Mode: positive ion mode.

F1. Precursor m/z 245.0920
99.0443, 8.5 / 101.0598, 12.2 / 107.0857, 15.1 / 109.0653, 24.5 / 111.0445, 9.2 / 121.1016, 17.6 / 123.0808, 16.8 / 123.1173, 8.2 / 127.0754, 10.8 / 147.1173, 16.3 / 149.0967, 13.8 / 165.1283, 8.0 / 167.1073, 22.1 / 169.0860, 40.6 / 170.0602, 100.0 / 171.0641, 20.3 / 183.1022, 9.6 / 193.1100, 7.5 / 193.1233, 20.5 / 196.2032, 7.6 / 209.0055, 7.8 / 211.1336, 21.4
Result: Ion C13H13N2O3+, likely [M+H]+ of C13H12N2O3; structure open. RT = 238 s

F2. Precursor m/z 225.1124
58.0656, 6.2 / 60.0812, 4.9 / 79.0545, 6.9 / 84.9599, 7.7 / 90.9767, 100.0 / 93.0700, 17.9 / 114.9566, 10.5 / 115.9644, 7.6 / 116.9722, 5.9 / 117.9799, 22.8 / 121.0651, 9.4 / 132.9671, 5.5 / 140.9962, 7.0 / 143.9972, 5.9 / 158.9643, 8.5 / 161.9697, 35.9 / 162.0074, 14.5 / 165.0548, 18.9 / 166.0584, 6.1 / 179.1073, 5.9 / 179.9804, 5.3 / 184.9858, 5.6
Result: Best ion formula, uncertain: C12H17O4+. Much of the strong signal is not assigned to this ion. RT = 303 s

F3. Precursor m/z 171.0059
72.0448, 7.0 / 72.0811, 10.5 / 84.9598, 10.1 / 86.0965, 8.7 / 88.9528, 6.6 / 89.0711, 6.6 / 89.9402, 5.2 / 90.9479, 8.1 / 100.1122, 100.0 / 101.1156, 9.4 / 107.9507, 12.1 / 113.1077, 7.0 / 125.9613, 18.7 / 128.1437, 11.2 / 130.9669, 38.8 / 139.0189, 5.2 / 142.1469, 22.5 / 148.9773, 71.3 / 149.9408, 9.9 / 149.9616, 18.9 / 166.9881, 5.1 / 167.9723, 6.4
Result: Reads as inorganic or metal-containing ion. Estimated probability 0.80. RT = 631 s

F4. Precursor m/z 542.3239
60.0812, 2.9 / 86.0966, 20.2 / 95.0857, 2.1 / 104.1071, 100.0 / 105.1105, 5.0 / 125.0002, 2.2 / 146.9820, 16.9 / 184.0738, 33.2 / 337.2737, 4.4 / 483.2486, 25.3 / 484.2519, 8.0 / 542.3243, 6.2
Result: Ion C26H50NNaO7P+, likely [M+Na]+ of C26H50NO7P; structure open. Likely class: Glycerophospholipids. Estimated probability 0.95. RT = 357 s.
Assigned peaks: 86.0966 C5H12N+; 104.1071 C5H14NO+; 146.9820 C2H5NaO4P+; 337.2737 C21H37O3+; 483.2486 C23H41NaO7P+ (C3H9N lost); 542.3243 precursor

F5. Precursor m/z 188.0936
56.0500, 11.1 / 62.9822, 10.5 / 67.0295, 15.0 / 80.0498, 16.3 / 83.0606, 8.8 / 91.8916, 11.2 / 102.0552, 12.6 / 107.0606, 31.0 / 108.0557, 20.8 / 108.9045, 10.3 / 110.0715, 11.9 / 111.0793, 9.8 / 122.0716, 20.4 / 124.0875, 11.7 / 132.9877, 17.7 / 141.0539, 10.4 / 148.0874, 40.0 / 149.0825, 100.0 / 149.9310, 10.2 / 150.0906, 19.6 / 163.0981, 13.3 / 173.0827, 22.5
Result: Tentative formulas, best first: C9H10N5+, score 0.75. Assuming C9H10N5+: assigned ions: 149.0825 C7H9N4+, 148.0874 C8H10N3+, 122.0716 C6H8N3+, 110.0715 C5H8N3+, 108.0557 C5H6N3+, 107.0606 C6H7N2+, 83.0606 C4H7N2+, 80.0498 C5H6N+, 67.0295 C3H3N2+, 56.0500 C3H6N+. RT = 450 s

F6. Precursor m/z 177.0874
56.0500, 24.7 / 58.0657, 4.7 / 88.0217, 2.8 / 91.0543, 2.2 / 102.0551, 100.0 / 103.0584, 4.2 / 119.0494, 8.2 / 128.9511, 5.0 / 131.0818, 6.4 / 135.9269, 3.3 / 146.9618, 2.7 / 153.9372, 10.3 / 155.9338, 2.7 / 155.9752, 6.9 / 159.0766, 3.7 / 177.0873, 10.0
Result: Ion C6H13N2O4+, likely [M+H]+ of C6H12N2O4; structure open. Likely class: Carboxylic acids and derivatives. A better scan would help confirm this. Estimated probability 0.91. RT = 585 s.
Assigned peaks: 56.0500 C3H6N+; 58.0657 C3H8N+; 102.0551 C4H8NO2+ (C2H5NO2 lost); 131.0818 C5H11N2O2+ (CH2O2 lost); 177.0873 precursor
Chance of each structure for C6H12N2O4 [M+H]+: Ethylenediaminediacetic acid, O=C(O)CNCCNCC(=O)O (0.41); 2-amino-3-(carboxymethylamino)butanoic acid, CC(NCC(=O)O)C(N)C(=O)O (0.23); 2-amino-4-(2-aminoacetyl)oxybutanoic acid, NCC(=O)OCCC(N)C(=O)O (0.05); something else (0.31)

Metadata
Source: Rattus norvegicus
Acquired on: Q Exactive
This injection: sex: female
Study: Nicotine Feeding Response Metabolomics
Repository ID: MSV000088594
